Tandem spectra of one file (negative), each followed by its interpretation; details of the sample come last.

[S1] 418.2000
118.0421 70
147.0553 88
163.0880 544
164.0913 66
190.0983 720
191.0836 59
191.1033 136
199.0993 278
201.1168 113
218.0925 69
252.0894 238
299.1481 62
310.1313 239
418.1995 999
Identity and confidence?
Ion C22H24N7O2-, likely [M-H]- of C22H25N7O2; structure open. Confidence 0.74. Retention 325 s.
Annotated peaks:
  147.0553 C6H5N5-•
  163.0880 C9H11N2O-
  190.0983 C10H12N3O-
  191.0836 C10H11N2O2-
  199.0993 C11H11N4-
  201.1168 C13H15NO-•
  252.0894 C13H10N5O-
  310.1313 C16H16N5O2-
  418.1995 precursor

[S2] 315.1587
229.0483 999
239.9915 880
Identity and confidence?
Tentatively CC(C)(C)C1=CC(O)(CCC(=O)O)C=C(C(C)(C)C)C1=O (C17H26O4, [M+Na-2H]-). This ion alone may not settle the call. Confidence 0.64. Retention 328 s.
Annotated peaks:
  229.0483 C11H10NaO4- loss of C6H14

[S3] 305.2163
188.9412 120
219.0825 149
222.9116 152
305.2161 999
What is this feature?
Tentative composition C16H33O3S-. This ion alone may not settle the call. Retention 418 s.

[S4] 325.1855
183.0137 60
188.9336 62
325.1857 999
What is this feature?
Tentative composition C18H29O3S-. This scan alone may not settle the call. Retention 428 s.

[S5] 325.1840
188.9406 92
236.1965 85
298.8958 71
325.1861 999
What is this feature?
Tentative composition C18H29O3S-. This scan alone may not settle the call. Retention 430 s.

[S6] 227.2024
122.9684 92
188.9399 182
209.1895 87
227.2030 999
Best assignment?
The ion is C14H27O2-. This scan alone may not settle the call. Retention 480 s.

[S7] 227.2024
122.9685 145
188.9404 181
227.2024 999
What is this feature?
Tentative composition C14H27O2-. Retention 481 s.

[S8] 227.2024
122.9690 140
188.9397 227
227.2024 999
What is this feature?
Tentative composition C14H27O2-. Retention 482 s.

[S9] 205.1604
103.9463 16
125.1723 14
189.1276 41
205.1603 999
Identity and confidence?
Ion C14H21O-, likely [M-H]- of C14H22O; structure open. This scan alone may not settle the call. Confidence 0.86. Retention 495 s.
Annotated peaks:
  189.1276 C13H17O- loss of CH4
  205.1603 precursor
Possible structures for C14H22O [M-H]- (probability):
  2,4-di-tert-Butylphenol, CC(C)(C)c1ccc(O)c(C(C)(C)C)c1: 39%
  2,6-Di-tert-butylphenol, CC(C)(C)c1cccc(C(C)(C)C)c1O: 22%
  2,5-Di-tert-butylphenol, CC(C)(C)c1ccc(C(C)(C)C)c(O)c1: 13%
  other: 26%

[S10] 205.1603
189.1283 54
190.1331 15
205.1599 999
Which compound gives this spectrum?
Tentatively 2,4-di-tert-Butylphenol, CC(C)(C)c1ccc(O)c(C(C)(C)C)c1 (C14H22O, [M-H]-). Confidence 0.54. Retention 496 s.
Annotated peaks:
  189.1283 C13H17O- loss of CH4
  205.1599 precursor
Possible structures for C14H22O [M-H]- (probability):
  2,4-di-tert-Butylphenol, CC(C)(C)c1ccc(O)c(C(C)(C)C)c1: 54%
  2,6-Di-tert-butylphenol, CC(C)(C)c1cccc(C(C)(C)C)c1O: 9%
  2,5-Di-tert-butylphenol, CC(C)(C)c1ccc(C(C)(C)C)c(O)c1: 6%
  other: 31%

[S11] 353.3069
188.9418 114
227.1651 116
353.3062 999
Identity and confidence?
The ion is C22H41O3-. This scan alone may not settle the call. Confidence 0.95. Retention 512 s.
Annotated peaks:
  227.1651 C13H23O3-
  353.3062 precursor

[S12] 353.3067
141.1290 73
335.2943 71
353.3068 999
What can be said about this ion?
The ion is C22H41O3-. Confidence 0.99. Retention 513 s.
Annotated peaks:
  141.1290 C9H17O-
  335.2943 C22H39O2- loss of H2O
  353.3068 precursor

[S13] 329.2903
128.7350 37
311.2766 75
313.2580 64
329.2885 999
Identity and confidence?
Tentative composition C20H41OS-. This scan alone may not settle the call. Confidence 0.70. Retention 518 s.
Annotated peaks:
  311.2766 C20H39S- loss of H2O
  313.2580 C19H37OS- loss of CH4
  329.2885 precursor

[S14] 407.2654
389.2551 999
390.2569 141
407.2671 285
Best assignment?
Tentative composition C20H39O8-. This scan alone may not settle the call. Confidence 0.79. Retention 520 s.
Annotated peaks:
  389.2551 C20H37O7- loss of H2O
  407.2671 precursor

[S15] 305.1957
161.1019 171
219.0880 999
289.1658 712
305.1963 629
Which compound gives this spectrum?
Tentative composition C15H29O6-. Confidence 0.80. Retention 525 s.
Annotated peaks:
  219.0880 C9H15O6- loss of C6H14
  289.1658 C14H25O6- loss of CH4
  305.1963 precursor

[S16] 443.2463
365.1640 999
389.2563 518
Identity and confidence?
Tentative composition C26H35O6-. This scan alone may not settle the call. Some main peaks are unassigned, so the spectrum may be mixed. Retention 531 s.

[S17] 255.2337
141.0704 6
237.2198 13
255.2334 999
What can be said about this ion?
The ion is C16H31O2-. This scan alone may not settle the call. Retention 539 s.

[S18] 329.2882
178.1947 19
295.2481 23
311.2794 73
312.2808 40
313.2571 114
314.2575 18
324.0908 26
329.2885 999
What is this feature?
Tentative composition C20H41OS-. This scan alone may not settle the call. Retention 541 s.

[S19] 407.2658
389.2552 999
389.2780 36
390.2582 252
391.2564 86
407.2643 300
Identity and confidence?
The ion is C20H39O8-. This scan alone may not settle the call. Confidence 0.91. Retention 545 s.
Annotated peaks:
  389.2552 C20H37O7- loss of H2O
  407.2643 precursor

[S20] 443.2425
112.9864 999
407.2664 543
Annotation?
The ion is C26H35O6-. This scan alone may not settle the call. Some main peaks are unassigned, so the spectrum may be mixed. Retention 550 s.

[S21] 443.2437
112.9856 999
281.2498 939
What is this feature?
The ion is C26H35O6-. This scan alone may not settle the call. Some main peaks are unassigned, so the spectrum may be mixed. Retention 551 s.

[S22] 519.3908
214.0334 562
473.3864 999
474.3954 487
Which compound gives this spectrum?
The ion is C28H55O8-. This scan alone may not settle the call. Retention 554 s.

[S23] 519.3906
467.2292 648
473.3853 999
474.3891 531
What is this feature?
Tentative composition C28H55O8-. Retention 556 s.

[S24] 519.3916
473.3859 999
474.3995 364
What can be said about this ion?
Tentative composition C28H55O8-. Confidence 0.81. Retention 557 s.
Annotated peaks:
  473.3859 C27H53O6- loss of CH2O2

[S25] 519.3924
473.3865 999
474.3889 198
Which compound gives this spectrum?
The ion is C28H55O8-. This scan alone may not settle the call. Confidence 0.95. Retention 559 s.
Annotated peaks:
  473.3865 C27H53O6- loss of CH2O2

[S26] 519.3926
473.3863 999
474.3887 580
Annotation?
Tentative composition C28H55O8-. Confidence 0.72. Retention 560 s.
Annotated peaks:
  473.3863 C27H53O6- loss of CH2O2

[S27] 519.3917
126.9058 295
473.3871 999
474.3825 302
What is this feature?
Tentative composition C28H55O8-. This scan alone may not settle the call. Retention 562 s.

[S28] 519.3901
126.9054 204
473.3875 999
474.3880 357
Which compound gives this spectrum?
Tentative composition C28H55O8-. This scan alone may not settle the call. Retention 563 s.

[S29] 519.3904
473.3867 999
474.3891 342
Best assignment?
Tentative composition C28H55O8-. Confidence 0.72. Retention 564 s.
Annotated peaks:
  473.3867 C27H53O6- loss of CH2O2

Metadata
Acquired on: Bruker timsTOF
Run type: blank
Study: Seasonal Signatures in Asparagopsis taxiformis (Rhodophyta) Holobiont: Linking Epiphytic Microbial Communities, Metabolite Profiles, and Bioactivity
